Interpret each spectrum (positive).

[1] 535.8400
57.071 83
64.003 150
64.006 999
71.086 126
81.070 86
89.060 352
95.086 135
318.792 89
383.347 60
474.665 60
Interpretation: Likely inorganic or metal-containing ion. This scan alone may not settle the call. Confidence 0.78. RT = 11.0 min

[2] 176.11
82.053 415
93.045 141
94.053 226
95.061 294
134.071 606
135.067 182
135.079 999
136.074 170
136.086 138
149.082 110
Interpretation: No formula scored well. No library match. RT = 11.0 min

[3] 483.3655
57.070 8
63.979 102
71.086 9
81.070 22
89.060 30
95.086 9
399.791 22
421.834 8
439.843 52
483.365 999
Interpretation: Small ions: 95.086 C7H11+, 89.060 C4H9O2+, 81.070 C6H9+. Commonly read as 89.060 (polyethylene glycol unit), though other structures fit. No formula scored well. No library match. RT = 11.0 min

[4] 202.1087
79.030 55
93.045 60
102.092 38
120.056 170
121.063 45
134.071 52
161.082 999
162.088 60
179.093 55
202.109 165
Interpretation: Small ions: 120.056 C6H6N3+, 93.045 C5H5N2+, 79.030 C4H3N2+. No formula scored well. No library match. RT = 10.9 min

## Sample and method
Sample origin: Euphorbiaceae
Acquired on: Q-Exactive Plus
Preparation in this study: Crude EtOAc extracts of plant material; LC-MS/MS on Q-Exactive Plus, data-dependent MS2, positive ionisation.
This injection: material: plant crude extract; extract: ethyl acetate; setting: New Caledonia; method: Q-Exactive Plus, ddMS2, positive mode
Dataset: New Caledonian Euphorbiaceae part2
MassIVE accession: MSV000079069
